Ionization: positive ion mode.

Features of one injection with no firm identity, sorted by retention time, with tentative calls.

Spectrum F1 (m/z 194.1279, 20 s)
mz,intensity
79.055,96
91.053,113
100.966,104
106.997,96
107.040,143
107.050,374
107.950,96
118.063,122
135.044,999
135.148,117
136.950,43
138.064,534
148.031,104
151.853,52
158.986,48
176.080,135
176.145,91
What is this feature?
Losses from the precursor: C4H8 to 138.064. Low-mass fragments fit 79.055 C6H7+.

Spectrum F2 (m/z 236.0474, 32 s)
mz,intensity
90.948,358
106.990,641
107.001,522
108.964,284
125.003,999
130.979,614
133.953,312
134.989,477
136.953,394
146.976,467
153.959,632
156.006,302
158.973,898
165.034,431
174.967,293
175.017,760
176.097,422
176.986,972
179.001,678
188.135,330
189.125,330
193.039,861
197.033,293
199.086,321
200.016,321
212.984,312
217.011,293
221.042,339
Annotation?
Losses from the precursor: HNCO to 193.039, C5H7NO3 to 107.001.

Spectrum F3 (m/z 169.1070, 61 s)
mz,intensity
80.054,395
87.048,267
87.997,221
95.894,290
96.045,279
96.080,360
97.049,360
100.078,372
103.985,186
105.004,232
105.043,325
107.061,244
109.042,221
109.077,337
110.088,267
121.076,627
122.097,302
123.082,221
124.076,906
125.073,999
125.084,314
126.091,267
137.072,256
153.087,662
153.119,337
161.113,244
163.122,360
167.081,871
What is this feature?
Low-mass fragments fit 100.078 C5H10NO+.

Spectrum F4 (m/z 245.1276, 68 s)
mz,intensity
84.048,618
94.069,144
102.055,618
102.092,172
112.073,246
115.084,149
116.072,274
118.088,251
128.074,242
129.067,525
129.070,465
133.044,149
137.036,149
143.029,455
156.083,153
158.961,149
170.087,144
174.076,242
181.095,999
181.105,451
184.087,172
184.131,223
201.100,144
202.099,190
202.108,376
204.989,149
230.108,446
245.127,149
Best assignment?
Low-mass fragments fit 118.088 C5H12NO2+, 116.072 C5H10NO2+, 102.055 C4H8NO2+.

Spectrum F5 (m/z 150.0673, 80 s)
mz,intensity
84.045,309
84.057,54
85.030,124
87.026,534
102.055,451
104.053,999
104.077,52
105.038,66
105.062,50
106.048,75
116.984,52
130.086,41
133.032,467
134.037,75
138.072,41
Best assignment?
Low-mass fragments fit 85.030 C4H5O2+.

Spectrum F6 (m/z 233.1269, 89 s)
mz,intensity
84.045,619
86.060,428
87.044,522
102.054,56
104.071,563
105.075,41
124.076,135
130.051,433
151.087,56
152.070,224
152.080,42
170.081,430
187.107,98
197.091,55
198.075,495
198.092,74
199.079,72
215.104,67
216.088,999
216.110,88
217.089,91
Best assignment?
Low-mass fragments fit 104.071 C4H10NO2+, 102.054 C4H8NO2+, 87.044 C4H7O2+, 86.060 C4H8NO+, 84.045 C4H6NO+. Ranked ion formulas (unconfirmed): C8H17N4O4+ 0.13.

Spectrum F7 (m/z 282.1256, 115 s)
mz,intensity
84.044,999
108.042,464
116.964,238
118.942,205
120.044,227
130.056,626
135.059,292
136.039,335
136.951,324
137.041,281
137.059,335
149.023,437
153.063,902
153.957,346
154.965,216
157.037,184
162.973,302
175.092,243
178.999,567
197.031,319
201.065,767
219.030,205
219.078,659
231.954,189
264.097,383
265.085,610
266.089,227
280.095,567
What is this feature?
Ion formula probably C16H16N3O2+. Some main peaks are unassigned, so the spectrum may be mixed.

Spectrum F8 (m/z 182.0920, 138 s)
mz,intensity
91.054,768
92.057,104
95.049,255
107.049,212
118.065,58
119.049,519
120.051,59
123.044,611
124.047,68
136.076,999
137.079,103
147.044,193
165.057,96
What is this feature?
Ranked ion formulas (unconfirmed): C8H12N3O2+ 0.11.

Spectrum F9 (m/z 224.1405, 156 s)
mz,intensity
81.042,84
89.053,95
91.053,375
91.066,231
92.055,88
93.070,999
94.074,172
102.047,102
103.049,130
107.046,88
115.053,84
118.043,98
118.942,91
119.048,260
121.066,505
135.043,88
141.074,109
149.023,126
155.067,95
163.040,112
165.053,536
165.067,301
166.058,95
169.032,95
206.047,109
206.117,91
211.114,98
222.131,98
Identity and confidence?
Losses from the precursor: C3H9N to 165.067. Ranked ion formulas (unconfirmed): C11H18N3O2+ 0.69. If right, neutral C11H17N3O2, [M+H]+. Under C11H18N3O2+: peaks explained: 165.067 C8H9N2O2+, 135.043 C8H7O2+, 121.066 C8H9O+, 119.048 C8H7O+, 115.053 C9H7+, 103.049 C3H7N2O2+, 93.070 C7H9+, 91.053 C7H7+.

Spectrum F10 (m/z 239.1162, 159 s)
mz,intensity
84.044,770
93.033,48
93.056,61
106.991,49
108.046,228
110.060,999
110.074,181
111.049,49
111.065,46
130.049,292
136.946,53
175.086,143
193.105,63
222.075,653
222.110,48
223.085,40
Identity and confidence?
Losses from the precursor: C5H7NO3 to 110.074. Ranked ion formulas (unconfirmed): C10H15N4O3+ 0.36.

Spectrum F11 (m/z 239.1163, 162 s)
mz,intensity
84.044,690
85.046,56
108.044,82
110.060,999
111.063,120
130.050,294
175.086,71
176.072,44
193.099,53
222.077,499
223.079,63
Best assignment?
Ranked ion formulas (unconfirmed): C10H15N4O3+ 0.23.

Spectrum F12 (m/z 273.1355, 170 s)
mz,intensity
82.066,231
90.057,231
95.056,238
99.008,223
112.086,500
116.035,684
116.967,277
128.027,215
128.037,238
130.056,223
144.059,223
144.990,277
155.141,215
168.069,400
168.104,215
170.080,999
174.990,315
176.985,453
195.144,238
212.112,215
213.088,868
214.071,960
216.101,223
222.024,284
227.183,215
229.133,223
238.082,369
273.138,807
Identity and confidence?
Low-mass fragments fit 99.008 C4H3O3+, 90.057 C3H8NO2+, 82.066 C5H8N+.

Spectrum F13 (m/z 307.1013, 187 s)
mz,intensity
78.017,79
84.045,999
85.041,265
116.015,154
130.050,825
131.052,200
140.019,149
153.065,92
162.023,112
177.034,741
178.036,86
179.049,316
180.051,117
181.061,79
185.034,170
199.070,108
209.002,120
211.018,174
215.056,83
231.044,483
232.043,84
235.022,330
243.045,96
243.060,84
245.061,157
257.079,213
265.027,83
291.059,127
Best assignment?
Low-mass fragments fit 85.041 C3H5N2O+, 84.045 C4H6NO+.

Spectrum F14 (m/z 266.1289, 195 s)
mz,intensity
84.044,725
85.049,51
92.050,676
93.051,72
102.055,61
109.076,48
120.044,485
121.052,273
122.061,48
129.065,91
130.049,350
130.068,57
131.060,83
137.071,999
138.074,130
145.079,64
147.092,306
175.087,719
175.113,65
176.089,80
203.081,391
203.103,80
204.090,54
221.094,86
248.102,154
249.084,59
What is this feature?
Low-mass fragments fit 102.055 C4H8NO2+.

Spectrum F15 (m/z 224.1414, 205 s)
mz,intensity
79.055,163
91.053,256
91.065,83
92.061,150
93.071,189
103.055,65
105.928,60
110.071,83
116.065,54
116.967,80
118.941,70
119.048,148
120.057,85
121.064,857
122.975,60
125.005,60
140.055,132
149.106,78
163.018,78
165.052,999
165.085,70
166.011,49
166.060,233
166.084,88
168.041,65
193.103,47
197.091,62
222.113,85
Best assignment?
Ranked ion formulas (unconfirmed): C11H18N3O2+ 0.72. If right, neutral C11H17N3O2, [M+H]+. Under C11H18N3O2+: assigned ions: 166.060 C7H8N3O2+, 121.064 C8H9O+, 110.071 C5H8N3+, 103.055 C8H7+, 93.071 C7H9+, 91.053 C7H7+, 79.055 C6H7+.

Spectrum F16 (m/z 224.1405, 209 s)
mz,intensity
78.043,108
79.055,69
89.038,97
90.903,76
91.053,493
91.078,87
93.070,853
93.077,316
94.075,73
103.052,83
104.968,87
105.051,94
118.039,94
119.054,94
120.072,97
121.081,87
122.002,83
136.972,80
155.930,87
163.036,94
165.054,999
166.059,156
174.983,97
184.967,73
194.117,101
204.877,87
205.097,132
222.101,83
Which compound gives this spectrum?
Low-mass fragments fit 79.055 C6H7+. Ranked ion formulas (unconfirmed): C11H18N3O2+ 0.13.

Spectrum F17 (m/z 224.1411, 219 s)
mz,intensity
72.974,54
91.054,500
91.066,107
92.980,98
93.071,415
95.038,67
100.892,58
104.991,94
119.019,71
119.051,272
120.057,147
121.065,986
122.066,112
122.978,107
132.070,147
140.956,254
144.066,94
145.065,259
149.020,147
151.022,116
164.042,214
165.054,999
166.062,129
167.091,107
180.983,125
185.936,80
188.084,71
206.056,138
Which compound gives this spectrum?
Low-mass fragments fit 93.071 C7H9+. Ranked ion formulas (unconfirmed): C11H18N3O2+ 0.28.

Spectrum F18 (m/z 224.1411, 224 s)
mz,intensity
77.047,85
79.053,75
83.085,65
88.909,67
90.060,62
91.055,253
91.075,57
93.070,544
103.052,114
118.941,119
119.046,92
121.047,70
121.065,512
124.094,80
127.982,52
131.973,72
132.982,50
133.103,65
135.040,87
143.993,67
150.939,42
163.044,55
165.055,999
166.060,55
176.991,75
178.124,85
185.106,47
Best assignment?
Low-mass fragments fit 91.075 C4H11O2+, 83.085 C6H11+. Ranked ion formulas (unconfirmed): C11H18N3O2+ 0.26.

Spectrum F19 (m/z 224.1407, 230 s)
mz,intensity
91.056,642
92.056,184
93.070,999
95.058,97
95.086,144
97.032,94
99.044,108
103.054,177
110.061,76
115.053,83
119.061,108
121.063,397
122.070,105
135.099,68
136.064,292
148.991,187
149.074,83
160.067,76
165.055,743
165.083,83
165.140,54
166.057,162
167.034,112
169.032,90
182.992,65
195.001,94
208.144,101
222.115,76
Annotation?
Low-mass fragments fit 165.140 C10H17N2+, 95.086 C7H11+. Ranked ion formulas (unconfirmed): C11H18N3O2+ 0.24.
